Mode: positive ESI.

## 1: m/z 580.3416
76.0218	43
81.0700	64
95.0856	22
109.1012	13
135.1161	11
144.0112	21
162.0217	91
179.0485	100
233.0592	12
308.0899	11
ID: Likely formula C30H49N3O6S ([M+H]+, ion C30H50N3O6S+). Elutes at 369 s.
Possible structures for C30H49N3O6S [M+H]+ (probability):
0.47 CC(C)=CCCC(C)=CCCC(C)=CCCC(C)=CCSCC(NC(=O)CCC(N)C(=O)O)C(=O)NCC(=O)O
0.14 CC(C)=CCCC(C)=CCCC(C)=CCCC(C)=CCNC(CCC(=O)NC(CS)C(=O)NCC(=O)O)C(=O)O
0.39 none of these
Annotated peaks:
76.0218 = C2H6NS+
81.0700 = C6H9+
95.0856 = C7H11+
109.1012 = C8H13+
135.1161 = C10H15+
144.0112 = C5H6NO2S+
162.0217 = C5H8NO3S+
308.0899 = C10H18N3O6S+

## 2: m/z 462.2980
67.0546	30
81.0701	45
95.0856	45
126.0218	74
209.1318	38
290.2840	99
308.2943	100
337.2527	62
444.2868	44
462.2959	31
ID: Tentative composition C23H45NO6P+. Another ion of the same compound would help confirm this. Elutes at 369 s.
Annotated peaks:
67.0546 = C5H7+
81.0701 = C6H9+
95.0856 = C7H11+
209.1318 = C16H17+
290.2840 = C20H36N+
308.2943 = C20H38NO+
444.2868 = C23H43NO5P+
462.2959 = C23H45NO6P+ (precursor)

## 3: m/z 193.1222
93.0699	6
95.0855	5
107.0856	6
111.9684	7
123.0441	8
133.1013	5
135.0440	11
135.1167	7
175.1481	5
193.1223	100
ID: Likely formula C12H16O2 ([M+H]+, ion C12H17O2+). Elutes at 371 s.
Annotated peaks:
93.0699 = C7H9+
95.0855 = C7H11+
107.0856 = C8H11+
123.0441 = C7H7O2+
133.1013 = C10H13+
135.0440 = C8H7O2+
135.1167 = C10H15+
193.1223 = C12H17O2+ (precursor)

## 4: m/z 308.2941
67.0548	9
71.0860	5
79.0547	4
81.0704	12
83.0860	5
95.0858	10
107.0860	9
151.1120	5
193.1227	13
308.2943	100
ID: The ion is C20H38NO+. A better scan would help confirm this. Elutes at 372 s.
Annotated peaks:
67.0548 = C5H7+
71.0860 = C5H11+
79.0547 = C6H7+
81.0704 = C6H9+
83.0860 = C6H11+
95.0858 = C7H11+
107.0860 = C8H11+
151.1120 = C10H15O+
308.2943 = C20H38NO+ (precursor)

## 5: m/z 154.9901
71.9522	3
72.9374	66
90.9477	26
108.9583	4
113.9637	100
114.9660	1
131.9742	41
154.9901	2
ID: Likely inorganic or metal-containing ion. Elutes at 372 s.

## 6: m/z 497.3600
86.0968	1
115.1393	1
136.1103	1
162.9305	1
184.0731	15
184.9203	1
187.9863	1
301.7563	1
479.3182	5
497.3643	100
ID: Small ions: 86.0968 C5H12N+. Formula: undetermined. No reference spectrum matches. Elutes at 372 s.

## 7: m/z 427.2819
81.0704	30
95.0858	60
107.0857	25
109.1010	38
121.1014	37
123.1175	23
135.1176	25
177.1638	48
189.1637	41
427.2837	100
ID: Tentative composition C25H40NaO4+. Elutes at 372 s.
Annotated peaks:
81.0704 = C6H9+
95.0858 = C7H11+
107.0857 = C8H11+
109.1010 = C8H13+
121.1014 = C9H13+
123.1175 = C9H15+
135.1176 = C10H15+
177.1638 = C13H21+
189.1637 = C14H21+
427.2837 = C25H40NaO4+ (precursor)

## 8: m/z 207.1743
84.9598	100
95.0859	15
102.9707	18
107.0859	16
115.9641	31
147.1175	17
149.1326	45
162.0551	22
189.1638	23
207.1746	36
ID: The ion is C14H23O+. Elutes at 373 s.

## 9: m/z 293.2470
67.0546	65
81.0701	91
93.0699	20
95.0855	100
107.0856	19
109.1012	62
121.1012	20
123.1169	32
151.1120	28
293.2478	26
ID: A weak lead: FA 18:3 methyl ester, C19H32O2, [M+H]+. Elutes at 375 s.
Annotated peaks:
67.0546 = C5H7+
81.0701 = C6H9+
93.0699 = C7H9+
95.0855 = C7H11+
107.0856 = C8H11+
109.1012 = C8H13+
121.1012 = C9H13+
123.1169 = C9H15+
151.1120 = C10H15O+
293.2478 = C19H33O2+ (precursor)

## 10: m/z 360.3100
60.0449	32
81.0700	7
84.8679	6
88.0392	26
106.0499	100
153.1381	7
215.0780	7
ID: Probably Cer 20:0;O3, C20H41NO4, as [M+H]+. A better scan would help confirm this. Elutes at 375 s.
Annotated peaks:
60.0449 = C2H6NO+
81.0700 = C6H9+
88.0392 = C3H6NO2+
106.0499 = C3H8NO3+

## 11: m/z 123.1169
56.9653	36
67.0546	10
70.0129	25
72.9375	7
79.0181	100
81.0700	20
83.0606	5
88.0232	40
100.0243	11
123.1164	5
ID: Tentative composition C9H15+. Much of the strong signal is not assigned to this ion. Elutes at 376 s.

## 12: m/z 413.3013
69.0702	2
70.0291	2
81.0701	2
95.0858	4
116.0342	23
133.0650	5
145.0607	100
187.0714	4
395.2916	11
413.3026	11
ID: Likely formula C22H40N2O5 ([M+H]+, ion C22H41N2O5+). A better scan would help confirm this. Elutes at 378 s.
Annotated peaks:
95.0858 = C7H11+
116.0342 = C4H6NO3+
133.0650 = C9H9O+
145.0607 = C5H9N2O3+
187.0714 = C7H11N2O4+
395.2916 = C22H39N2O4+
413.3026 = C22H41N2O5+ (precursor)

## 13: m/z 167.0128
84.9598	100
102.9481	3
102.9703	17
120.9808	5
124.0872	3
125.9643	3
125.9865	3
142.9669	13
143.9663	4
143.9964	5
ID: Likely inorganic or metal-containing ion. Elutes at 378 s.

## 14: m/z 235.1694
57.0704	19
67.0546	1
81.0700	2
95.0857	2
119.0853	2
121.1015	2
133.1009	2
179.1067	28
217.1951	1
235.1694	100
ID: [M+H]+ of C15H22O2, probably 3,5-Ditert-butyl-4-hydroxybenzaldehyde, CC(C)(C)c1cc(C=O)cc(C(C)(C)C)c1O. Elutes at 378 s.
Possible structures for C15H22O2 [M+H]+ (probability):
0.87 3,5-Ditert-butyl-4-hydroxybenzaldehyde, CC(C)(C)c1cc(C=O)cc(C(C)(C)C)c1O
0.06 3,5-Di-tert-butylsalicylaldehyde, CC(C)(C)c1cc(C=O)c(O)c(C(C)(C)C)c1
0.07 none of these
Annotated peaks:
57.0704 = C4H9+ (piece *C(C)(C)C)
81.0700 = C6H9+
95.0857 = C7H11+
119.0853 = C9H11+
121.1015 = C9H13+
133.1009 = C10H13+
179.1067 = C11H15O2+ (piece *c1cc(C=O)cc(C(C)(C)C)c1O)
235.1694 = C15H23O2+ (precursor)

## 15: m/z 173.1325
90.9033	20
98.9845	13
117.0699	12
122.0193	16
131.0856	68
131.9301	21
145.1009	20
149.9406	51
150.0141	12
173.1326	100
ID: The ion is C13H17+. Elutes at 379 s.

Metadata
Organism or sample type: Mus musculus
MS platform: Q Exactive
Sample metadata: treatment: MV; method: C18 reverse phase, positive mode, Q Exactive; time: necropsy; sleep: sleep deprivation; strain: C57BL/6N; material: stool; extract: methanol-water (1:1); latitude and longitude as deposited: 42.06 N, 87.67 W
Dataset: ONR Primary - Stool
Tags: sleep, GNPS, ONR, Stool, Metabolomics
MassIVE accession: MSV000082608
